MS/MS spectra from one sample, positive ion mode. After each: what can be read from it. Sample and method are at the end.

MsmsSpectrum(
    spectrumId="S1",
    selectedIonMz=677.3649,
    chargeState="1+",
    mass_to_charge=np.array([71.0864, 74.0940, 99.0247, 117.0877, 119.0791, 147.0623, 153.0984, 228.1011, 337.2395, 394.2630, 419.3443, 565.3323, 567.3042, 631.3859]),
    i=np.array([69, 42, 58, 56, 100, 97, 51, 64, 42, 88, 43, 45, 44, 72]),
    assignment=["C5H11+", "", "", "", "", "", "", "C14H14NO2+", "", "", "C29H43N2+", "", "", ""]
)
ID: Tentative composition C41H49N4O5+. This scan alone may not settle the call. (p = 0.72). Eluted at 208 s.

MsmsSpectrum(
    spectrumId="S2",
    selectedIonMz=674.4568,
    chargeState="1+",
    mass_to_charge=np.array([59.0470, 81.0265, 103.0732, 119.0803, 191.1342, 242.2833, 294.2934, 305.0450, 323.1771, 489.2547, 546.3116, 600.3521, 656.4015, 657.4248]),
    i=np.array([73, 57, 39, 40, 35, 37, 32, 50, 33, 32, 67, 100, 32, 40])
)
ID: Composition C39H64NO8+; not identified further. This scan alone may not settle the call. Eluted at 170 s.

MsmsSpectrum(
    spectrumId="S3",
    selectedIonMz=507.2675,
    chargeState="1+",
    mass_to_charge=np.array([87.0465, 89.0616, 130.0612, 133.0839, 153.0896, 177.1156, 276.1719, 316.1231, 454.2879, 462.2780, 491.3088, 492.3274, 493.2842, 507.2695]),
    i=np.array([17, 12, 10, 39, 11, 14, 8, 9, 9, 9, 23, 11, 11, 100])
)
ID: Tentative composition C29H40NaO6+. This scan alone may not settle the call. Eluted at 163 s.

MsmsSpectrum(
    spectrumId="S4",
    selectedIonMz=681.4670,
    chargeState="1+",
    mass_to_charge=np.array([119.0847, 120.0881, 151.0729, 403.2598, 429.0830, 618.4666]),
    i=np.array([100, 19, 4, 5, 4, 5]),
    assignment=["C9H11+", "", "", "C21H40O5P+", "", ""]
)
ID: Tentative composition C35H70O10P+. Eluted at 200 s.

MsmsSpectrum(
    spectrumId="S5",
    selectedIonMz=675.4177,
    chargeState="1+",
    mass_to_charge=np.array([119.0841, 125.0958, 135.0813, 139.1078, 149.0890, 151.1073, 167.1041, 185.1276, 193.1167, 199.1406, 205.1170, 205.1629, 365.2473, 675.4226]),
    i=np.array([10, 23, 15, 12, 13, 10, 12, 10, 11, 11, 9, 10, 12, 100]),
    assignment=["", "C8H13O+", "C9H11O+", "C7H16NaO+", "", "C8H16NaO+", "C8H16NaO2+", "", "", "", "", "", "", "C40H60NaO7+ (precursor)"]
)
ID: Likely formula C40H60O7 ([M+Na]+, ion C40H60NaO7+). This scan alone may not settle the call. (p = 0.70). Eluted at 193 s.

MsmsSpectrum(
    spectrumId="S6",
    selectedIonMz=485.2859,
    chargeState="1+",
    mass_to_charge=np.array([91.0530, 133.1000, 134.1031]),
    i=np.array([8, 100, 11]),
    assignment=["C7H7+ benzyl/tropylium", "C10H13+", ""]
)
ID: [M+H]+ of C29H40O6, probably CCCc1ccc(C2OC(C(O)CO)C3OC(c4ccc(CCC)cc4)OC(CCC)C3O2)cc1. Likely class: Benzene and substituted derivatives. (p = 0.71). Eluted at 161 s.
Structure candidates for C29H40O6 [M+H]+, most likely first: 71% CCCc1ccc(C2OC(C(O)CO)C3OC(c4ccc(CCC)cc4)OC(CCC)C3O2)cc1 | 29% other

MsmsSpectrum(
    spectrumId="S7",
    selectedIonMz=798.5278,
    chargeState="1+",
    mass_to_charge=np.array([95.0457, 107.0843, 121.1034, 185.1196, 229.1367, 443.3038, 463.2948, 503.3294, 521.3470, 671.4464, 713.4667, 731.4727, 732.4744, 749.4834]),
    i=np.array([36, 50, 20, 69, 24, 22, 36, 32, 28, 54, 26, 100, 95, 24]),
    assignment=["", "C8H11+", "", "", "", "", "", "", "C30H49O7+", "C40H63O8+", "", "C42H67O10+", "", "C42H69O11+"]
)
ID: Tentative composition C43H76NO12+. This scan alone may not settle the call. (p = 0.82). Eluted at 194 s.

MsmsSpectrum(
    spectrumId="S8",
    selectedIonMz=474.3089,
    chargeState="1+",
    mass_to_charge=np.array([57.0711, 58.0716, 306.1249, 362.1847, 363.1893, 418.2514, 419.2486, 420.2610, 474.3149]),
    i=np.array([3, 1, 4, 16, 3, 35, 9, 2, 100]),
    assignment=["C4H9+", "", "C16H21NO3P+", "C20H29NO3P+", "", "C24H37NO3P+", "", "C24H39NO3P+", "C28H45NO3P+ (precursor)"]
)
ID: Tentative composition C28H45NO3P+. (p = 0.53). Eluted at 177 s.
Structure candidates for C28H44NO3P [M+H]+, most likely first: 13% CC(C)(C)c1ccc(OP(N)(=O)Oc2ccc(C(C)(C)C)cc2C(C)(C)C)c(C(C)(C)C)c1 (in silico) | 87% other

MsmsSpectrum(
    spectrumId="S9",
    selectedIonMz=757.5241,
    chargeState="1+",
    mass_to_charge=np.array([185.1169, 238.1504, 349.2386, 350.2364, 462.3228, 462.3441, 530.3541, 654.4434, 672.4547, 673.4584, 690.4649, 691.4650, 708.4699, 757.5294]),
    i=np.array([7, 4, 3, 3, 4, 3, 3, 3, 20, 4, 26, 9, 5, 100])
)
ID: Tentative composition C41H75NO9P+. What was isolated is the M+1 isotope of that ion. (p = 0.53). Eluted at 185 s.

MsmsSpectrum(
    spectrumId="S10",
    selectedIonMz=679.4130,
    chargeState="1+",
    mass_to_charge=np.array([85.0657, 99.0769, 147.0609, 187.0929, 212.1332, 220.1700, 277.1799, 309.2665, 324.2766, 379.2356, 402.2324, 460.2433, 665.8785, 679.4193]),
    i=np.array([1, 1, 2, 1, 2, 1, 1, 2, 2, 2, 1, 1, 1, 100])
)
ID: Tentative composition C39H60NaO8+. This ion alone may not settle the call. Eluted at 168 s.

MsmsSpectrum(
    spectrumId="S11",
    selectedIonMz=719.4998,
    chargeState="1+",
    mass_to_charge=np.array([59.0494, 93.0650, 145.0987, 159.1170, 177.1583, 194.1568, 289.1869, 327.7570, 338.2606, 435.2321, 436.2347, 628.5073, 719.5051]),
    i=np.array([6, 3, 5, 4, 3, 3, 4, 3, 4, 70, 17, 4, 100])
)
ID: Fragments with one fitting formula: 159.1170 C12H15+, 59.0494 C3H7O+. Formula: undetermined. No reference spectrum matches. Eluted at 202 s.

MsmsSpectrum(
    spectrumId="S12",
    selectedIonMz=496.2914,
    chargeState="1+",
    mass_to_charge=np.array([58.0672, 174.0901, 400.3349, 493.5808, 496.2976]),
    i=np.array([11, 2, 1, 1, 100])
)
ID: Tentative composition C28H44NNaO3P+. This ion alone may not settle the call. Eluted at 177 s.

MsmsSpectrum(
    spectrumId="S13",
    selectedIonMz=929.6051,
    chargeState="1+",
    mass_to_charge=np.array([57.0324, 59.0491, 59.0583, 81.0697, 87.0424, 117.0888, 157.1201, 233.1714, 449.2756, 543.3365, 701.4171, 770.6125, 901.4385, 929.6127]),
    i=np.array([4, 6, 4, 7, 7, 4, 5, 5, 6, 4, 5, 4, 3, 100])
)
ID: Fragments with one fitting formula: 87.0424 C4H7O2+, 59.0491 C3H7O+, 57.0324 C3H5O+. Formula: undetermined. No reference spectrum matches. Eluted at 205 s.

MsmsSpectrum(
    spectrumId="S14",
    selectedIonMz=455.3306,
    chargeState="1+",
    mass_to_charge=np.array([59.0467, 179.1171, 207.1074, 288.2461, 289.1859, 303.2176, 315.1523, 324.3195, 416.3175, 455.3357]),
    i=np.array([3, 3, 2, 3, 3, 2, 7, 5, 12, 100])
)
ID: Tentative composition C24H48NaO6+. This scan alone may not settle the call. Eluted at 171 s.

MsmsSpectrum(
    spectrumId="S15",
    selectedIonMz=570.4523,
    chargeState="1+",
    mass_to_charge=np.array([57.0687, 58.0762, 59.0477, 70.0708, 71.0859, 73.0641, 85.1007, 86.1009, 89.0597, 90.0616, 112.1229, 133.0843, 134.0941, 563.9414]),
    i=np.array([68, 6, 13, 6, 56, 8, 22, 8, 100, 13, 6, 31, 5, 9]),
    assignment=["C4H9+", "", "C3H7O+", "", "C5H11+", "C4H9O+", "C6H13+", "", "C4H9O2+", "", "", "C6H13O3+", "", ""]
)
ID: Tentatively CCCCCCCCCCCCCOCCOCCOCCOCCOCCOCCOCCOCCO or a related isomer (C29H60O9, [M+NH4]+). Likely class: Organooxygen compounds. (p = 0.51). Eluted at 162 s.
Structure candidates for C29H60O9 [M+NH4]+, most likely first: 51% CCCCCCCCCCCCCOCCOCCOCCOCCOCCOCCOCCOCCO | 5% CC(C)CCCCCCCCCCOCCOCCOCCOCCOCCOCCOCCOCCO | 4% CCCCCCCCCCCC(C)OCCOCCOCCOCCOCCOCCOCCOCCO | 40% other

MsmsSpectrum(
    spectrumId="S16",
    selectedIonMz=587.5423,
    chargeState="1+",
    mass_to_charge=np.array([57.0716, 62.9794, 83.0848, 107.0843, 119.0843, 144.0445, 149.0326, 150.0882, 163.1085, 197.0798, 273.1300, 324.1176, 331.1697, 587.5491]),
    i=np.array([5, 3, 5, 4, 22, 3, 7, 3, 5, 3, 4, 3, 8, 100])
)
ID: Tentative composition C36H72N2NaO2+. This ion alone may not settle the call. Eluted at 173 s.

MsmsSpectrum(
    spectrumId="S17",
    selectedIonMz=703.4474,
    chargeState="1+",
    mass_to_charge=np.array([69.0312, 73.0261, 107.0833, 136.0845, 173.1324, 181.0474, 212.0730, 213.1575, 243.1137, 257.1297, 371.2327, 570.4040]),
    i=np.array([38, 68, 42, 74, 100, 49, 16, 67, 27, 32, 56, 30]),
    assignment=["C2H6NaO+", "", "", "", "C13H17+", "", "", "", "", "", "", ""]
)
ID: Likely formula C42H64O7 ([M+Na]+, ion C42H64NaO7+). This scan alone may not settle the call. (p = 0.74). Eluted at 200 s.
Structure candidates for C42H64O7 [M+Na]+, most likely first: 35% CCCCCCCCCCCCCCCCCC(=O)OCC(O)C1OC(c2ccc(C)c(C)c2)OC2COC(c3ccc(C)c(C)c3)OC21 | 65% other

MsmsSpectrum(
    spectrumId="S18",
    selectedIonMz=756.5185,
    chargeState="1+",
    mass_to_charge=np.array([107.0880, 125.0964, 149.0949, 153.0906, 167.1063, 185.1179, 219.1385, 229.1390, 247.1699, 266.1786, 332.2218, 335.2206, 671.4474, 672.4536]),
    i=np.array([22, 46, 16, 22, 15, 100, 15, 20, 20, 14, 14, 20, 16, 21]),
    assignment=["", "C8H13O+", "C10H13O+", "C9H13O2+", "C10H15O2+", "C10H17O3+", "C14H19O2+", "", "C16H23O2+", "", "C20H30NO3+", "C20H31O4+", "", "C36H67NO8P+"]
)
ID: Tentative composition C41H75NO9P+. This scan alone may not settle the call. (p = 0.69). Eluted at 186 s.

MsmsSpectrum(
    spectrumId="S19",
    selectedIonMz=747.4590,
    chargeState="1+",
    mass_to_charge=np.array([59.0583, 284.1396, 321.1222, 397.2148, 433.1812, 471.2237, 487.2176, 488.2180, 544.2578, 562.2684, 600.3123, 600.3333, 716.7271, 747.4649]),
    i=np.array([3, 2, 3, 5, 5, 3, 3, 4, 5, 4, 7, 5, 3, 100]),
    assignment=["", "", "", "", "C21H30NaO8+", "C23H35O10+", "", "", "", "", "", "", "", "C40H68NaO11+ (precursor)"]
)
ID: Tentative composition C40H68NaO11+. This scan alone may not settle the call. (p = 0.85). Eluted at 166 s.
Structure candidates for C40H68O11 [M+Na]+, most likely first: 34% Nigericin, COC1CC(CC2CCC(C)C(C(C)C(=O)O)O2)OC2(OC(C)(C3CCC(C)(C4OC(C5OC(O)(CO)C(C)CC5C)CC4C)O3)CC2C)C1C | 11% Abierixin, COC1CC(CC(O)CCC(C)C=C(C)C(=O)O)OC2(OC(C)(C3CCC(C)(C4OC(C5OC(O)(CO)C(C)CC5C)CC4C)O3)CC2C)C1C | 55% other

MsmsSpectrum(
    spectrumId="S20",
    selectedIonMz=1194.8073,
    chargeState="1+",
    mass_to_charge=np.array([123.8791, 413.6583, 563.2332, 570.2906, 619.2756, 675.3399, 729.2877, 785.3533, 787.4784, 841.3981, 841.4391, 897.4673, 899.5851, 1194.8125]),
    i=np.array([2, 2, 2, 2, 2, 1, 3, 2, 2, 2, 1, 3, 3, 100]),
    assignment=["", "", "", "", "", "C36H51O12+", "C41H45O12+", "C45H53O12+", "C48H67O9+", "", "", "C53H69O12+", "C52H83O12+", "C73H112NO12+ (precursor)"]
)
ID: Tentative composition C73H112NO12+. This ion alone may not settle the call. (p = 0.68). Eluted at 205 s.

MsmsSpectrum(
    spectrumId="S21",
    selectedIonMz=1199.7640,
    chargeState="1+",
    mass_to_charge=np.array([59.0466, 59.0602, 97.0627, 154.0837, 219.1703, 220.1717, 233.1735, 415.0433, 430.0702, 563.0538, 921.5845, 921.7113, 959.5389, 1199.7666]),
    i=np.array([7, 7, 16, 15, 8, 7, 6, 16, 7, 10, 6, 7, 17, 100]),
    assignment=["", "", "C4H10NaO+", "", "C13H24NaO+", "", "C12H25O4+", "", "", "", "", "", "", "C73H108NaO12+ (precursor)"]
)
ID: Tentative composition C73H108NaO12+. This scan alone may not settle the call. (p = 0.69). Eluted at 207 s.

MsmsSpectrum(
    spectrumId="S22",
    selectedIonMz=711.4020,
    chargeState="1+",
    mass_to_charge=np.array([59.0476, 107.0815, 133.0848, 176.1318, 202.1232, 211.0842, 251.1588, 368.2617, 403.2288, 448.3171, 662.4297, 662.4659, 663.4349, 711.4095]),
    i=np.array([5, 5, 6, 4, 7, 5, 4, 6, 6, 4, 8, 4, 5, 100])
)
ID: Fragments with one fitting formula: 59.0476 C3H7O+. Formula: undetermined. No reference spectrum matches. Eluted at 163 s.

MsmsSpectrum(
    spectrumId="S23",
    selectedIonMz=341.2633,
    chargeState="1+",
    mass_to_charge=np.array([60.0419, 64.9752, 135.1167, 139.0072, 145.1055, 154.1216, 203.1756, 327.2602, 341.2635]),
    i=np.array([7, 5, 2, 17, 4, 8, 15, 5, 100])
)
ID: Composition C18H38NaO4+; not identified further. This ion alone may not settle the call. Eluted at 160 s.

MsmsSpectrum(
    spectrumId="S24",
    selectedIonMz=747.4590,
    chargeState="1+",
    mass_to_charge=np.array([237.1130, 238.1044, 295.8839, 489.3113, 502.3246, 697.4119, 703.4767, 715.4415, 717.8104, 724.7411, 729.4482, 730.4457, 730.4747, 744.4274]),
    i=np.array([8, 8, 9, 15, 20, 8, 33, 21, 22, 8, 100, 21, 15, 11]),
    assignment=["C13H17O4+", "", "", "", "", "", "C39H68NaO9+", "C39H64NaO10+", "", "", "C40H66NaO10+", "", "", ""]
)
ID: [M+Na]+ of C40H68O11, probably Nigericin, COC1CC(CC2CCC(C)C(C(C)C(=O)O)O2)OC2(OC(C)(C3CCC(C)(C4OC(C5OC(O)(CO)C(C)CC5C)CC4C)O3)CC2C)C1C. (p = 0.87). Eluted at 194 s.
Structure candidates for C40H68O11 [M+Na]+, most likely first: 87% Nigericin, COC1CC(CC2CCC(C)C(C(C)C(=O)O)O2)OC2(OC(C)(C3CCC(C)(C4OC(C5OC(O)(CO)C(C)CC5C)CC4C)O3)CC2C)C1C | 13% other

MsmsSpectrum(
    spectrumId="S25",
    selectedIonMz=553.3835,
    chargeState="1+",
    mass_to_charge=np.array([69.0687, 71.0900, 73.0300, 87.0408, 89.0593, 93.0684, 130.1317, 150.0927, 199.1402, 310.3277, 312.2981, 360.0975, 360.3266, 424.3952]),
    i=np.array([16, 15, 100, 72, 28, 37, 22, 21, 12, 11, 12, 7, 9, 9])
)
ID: Tentative composition C33H54NaO5+. This scan alone may not settle the call. Much of the strong signal is not assigned to this ion. Eluted at 212 s.

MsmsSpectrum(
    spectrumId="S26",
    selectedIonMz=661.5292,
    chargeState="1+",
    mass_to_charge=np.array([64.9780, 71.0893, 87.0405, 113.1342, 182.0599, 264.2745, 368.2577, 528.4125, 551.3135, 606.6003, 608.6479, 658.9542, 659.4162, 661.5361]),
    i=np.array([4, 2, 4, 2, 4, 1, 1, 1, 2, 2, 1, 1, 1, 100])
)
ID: Tentative composition C39H74NaO6+. This scan alone may not settle the call. Eluted at 218 s.

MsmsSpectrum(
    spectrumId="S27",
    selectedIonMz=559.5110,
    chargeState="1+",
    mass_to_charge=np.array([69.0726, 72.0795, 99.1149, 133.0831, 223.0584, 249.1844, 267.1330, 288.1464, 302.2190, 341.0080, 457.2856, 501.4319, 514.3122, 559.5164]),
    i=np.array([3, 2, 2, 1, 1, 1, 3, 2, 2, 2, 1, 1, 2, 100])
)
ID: Composition C34H68N2NaO2+; not identified further. This ion alone may not settle the call. Eluted at 217 s.

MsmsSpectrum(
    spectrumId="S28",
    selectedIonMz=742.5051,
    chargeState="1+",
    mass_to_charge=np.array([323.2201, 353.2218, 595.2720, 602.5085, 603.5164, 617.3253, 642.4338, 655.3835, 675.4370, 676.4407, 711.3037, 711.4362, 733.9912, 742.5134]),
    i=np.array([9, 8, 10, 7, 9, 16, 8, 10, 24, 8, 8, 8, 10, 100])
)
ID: Tentative composition C40H72NO11+. This scan alone may not settle the call. Eluted at 166 s.

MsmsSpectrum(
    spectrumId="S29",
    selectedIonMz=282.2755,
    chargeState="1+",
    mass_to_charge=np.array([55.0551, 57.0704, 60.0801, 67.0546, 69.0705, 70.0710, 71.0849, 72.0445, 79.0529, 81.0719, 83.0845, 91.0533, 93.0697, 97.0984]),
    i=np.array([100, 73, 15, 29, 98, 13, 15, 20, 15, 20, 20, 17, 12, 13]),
    assignment=["C4H7+", "C4H9+", "C3H10N+", "C5H7+", "C5H9+", "", "C5H11+", "C3H6NO+", "C6H7+", "", "C6H11+", "C7H7+", "C7H9+", ""]
)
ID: Likely formula C18H35NO ([M+H]+, ion C18H36NO+). This scan alone may not settle the call. (p = 0.73). Eluted at 180 s.

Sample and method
Sample origin: Antarctic bacteria
Acquired on: Agilent QTOF
Sample metadata: medium: GYA; treatment: untreated control
Dataset: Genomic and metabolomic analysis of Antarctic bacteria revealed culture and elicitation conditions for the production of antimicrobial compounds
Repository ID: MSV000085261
